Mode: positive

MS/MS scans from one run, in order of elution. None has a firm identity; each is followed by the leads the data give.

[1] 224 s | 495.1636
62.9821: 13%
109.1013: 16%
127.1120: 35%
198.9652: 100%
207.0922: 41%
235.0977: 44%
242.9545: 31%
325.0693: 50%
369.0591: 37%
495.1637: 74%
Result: Fragments with one fitting formula: 127.1120 C8H15O+, 109.1013 C8H13+.

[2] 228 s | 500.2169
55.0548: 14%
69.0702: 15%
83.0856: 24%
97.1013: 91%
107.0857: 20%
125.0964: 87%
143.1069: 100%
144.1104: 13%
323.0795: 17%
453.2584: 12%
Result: Fragments with one fitting formula: 143.1069 C8H15O2+, 125.0964 C8H13O+, 107.0857 C8H11+, 97.1013 C7H13+, 83.0856 C6H11+, 69.0702 C5H9+, 55.0548 C4H7+.

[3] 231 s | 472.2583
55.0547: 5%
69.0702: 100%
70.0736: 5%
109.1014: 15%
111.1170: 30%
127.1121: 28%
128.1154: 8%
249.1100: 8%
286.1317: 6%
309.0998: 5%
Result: Fragments with one fitting formula: 127.1121 C8H15O+, 111.1170 C8H15+, 109.1014 C8H13+, 69.0702 C5H9+.

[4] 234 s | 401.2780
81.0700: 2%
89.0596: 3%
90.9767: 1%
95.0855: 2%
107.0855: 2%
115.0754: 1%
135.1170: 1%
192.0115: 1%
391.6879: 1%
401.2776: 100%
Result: Ion C22H38N2NaO3+, likely [M+Na]+ of C22H38N2O3; structure open. Another ion of the same compound would help confirm this.
Peak formulas, by exact mass: 81.0700 = C6H9+; 95.0855 = C7H11+; 107.0855 = C8H11+; 115.0754 = C6H11O2+; 135.1170 = C10H15+; 401.2776 = C22H38N2NaO3+ (precursor)

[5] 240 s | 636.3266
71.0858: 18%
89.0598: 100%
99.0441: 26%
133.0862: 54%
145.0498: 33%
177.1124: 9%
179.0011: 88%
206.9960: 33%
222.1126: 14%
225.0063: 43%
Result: Fragments with one fitting formula: 145.0498 C6H9O4+, 133.0862 C6H13O3+, 99.0441 C5H7O2+, 89.0598 C4H9O2+, 71.0858 C5H11+. Possible markers: 133.0862 (polyethylene glycol unit), 89.0598 (polyethylene glycol unit).

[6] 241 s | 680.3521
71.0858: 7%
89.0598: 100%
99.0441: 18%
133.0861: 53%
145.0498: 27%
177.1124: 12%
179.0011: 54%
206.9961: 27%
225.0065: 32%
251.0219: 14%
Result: Fragments with one fitting formula: 145.0498 C6H9O4+, 133.0861 C6H13O3+, 99.0441 C5H7O2+, 89.0598 C4H9O2+, 71.0858 C5H11+. Possible markers: 133.0861 (polyethylene glycol unit), 89.0598 (polyethylene glycol unit). Formula candidates: C32H55KN3O10+ (97% of fragment height).

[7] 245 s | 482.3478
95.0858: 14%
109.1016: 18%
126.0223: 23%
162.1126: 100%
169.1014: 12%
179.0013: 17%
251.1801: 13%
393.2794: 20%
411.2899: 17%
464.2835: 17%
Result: Ion formula C27H48NO6+; adduct and structure open. Class: Steroids and steroid derivatives. A better scan would help confirm this.
Peak formulas, by exact mass: 95.0858 = C7H11+; 109.1016 = C8H13+; 162.1126 = C7H16NO3+; 169.1014 = C13H13+; 251.1801 = C19H23+; 393.2794 = C27H37O2+ (H11NO4 lost); 411.2899 = C27H39O3+ (H9NO3 lost)

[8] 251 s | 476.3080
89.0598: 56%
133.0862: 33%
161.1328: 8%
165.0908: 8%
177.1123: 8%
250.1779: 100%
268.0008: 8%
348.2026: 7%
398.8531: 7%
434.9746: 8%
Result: Tentatively decaethylene glycol, OCCOCCOCCOCCOCCOCCOCCOCCOCCOCCO (C20H42O11, [M+NH4]+). A better scan would help confirm this.
Peak formulas, by exact mass: 89.0598 = C4H9O2+; 133.0862 = C6H13O3+; 161.1328 = C12H17+; 165.0908 = C10H13O2+; 177.1123 = C8H17O4+
Possible structures for C20H42O11 [M+NH4]+ (probability): 0.50 decaethylene glycol, OCCOCCOCCOCCOCCOCCOCCOCCOCCOCCO; 0.50 none of these

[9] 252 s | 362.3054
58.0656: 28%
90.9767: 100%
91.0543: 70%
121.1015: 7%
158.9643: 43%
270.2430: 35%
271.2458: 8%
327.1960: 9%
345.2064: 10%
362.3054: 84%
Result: Ion formula C23H40NO2+; adduct and structure open.

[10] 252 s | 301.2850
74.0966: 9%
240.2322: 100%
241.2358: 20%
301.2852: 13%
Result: [M+H]+ of C17H36N2O2; probably lauramidopropyl dimethylamine oxide, CCCCCCCCCCCC(=O)NCCC[N+](C)(C)[O-] or a near isomer.
Peak formulas, by exact mass: 74.0966 = C4H12N+; 240.2322 = C15H30NO+ (C2H7NO lost); 301.2852 = C17H37N2O2+ (precursor)
Possible structures for C17H36N2O2 [M+H]+ (probability): 0.74 lauramidopropyl dimethylamine oxide, CCCCCCCCCCCC(=O)NCCC[N+](C)(C)[O-]; 0.26 none of these

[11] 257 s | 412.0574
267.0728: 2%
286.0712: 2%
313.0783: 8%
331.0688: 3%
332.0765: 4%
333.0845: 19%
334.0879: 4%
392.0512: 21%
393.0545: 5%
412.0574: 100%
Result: Likely Carboxylic acid celecoxib, NS(=O)(=O)c1ccc(-n2nc(C(F)(F)F)cc2-c2ccc(C(=O)O)cc2)cc1 (C17H12F3N3O4S, [M+H]+). Class: Azoles.
Peak formulas, by exact mass: 267.0728 = C16H9F2N2+; 313.0783 = C17H11F2N2O2+ (H2FNO2S lost); 331.0688 = C17H10F3N2O2+ (*c1ccc(-n2nc(C(F)(F)F)cc2-c2ccc(C(=O)O)cc2)cc1); 332.0765 = C17H11F3N2O2+•; 333.0845 = C17H12F3N2O2+ (*c1ccc(-n2nc(C(F)(F)F)cc2-c2ccc(C(=O)O)cc2)cc1); 392.0512 = C17H12F2N3O4S+ (HF lost); 412.0574 = C17H13F3N3O4S+ (precursor)
Possible structures for C17H12F3N3O4S [M+H]+ (probability): 0.82 Carboxylic acid celecoxib, NS(=O)(=O)c1ccc(-n2nc(C(F)(F)F)cc2-c2ccc(C(=O)O)cc2)cc1; 0.18 none of these

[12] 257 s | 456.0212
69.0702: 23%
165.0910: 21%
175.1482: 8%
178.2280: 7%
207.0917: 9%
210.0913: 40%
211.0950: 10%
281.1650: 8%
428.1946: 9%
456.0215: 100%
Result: Fragments with one fitting formula: 69.0702 C5H9+.

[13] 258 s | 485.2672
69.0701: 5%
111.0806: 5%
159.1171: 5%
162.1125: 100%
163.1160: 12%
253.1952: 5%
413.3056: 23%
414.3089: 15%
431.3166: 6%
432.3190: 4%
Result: Fragments with one fitting formula: 162.1125 C7H16NO3+, 159.1171 C12H15+.

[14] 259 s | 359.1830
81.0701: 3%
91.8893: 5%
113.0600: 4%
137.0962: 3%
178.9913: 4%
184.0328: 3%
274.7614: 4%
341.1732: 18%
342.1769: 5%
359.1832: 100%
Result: Best ion formula, uncertain: C19H28NaO5+.

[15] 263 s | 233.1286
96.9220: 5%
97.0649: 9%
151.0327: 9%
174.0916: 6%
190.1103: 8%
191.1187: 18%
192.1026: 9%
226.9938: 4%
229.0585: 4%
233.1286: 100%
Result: Best ion formula, uncertain: C13H17N2O2+.
Peak formulas, by exact mass: 97.0649 = C6H9O+; 174.0916 = C11H12NO+ (C2H5NO lost); 190.1103 = C11H14N2O+•; 191.1187 = C11H15N2O+ (C2H2O lost); 192.1026 = C11H14NO2+ (C2H3N lost); 233.1286 = C13H17N2O2+ (precursor)
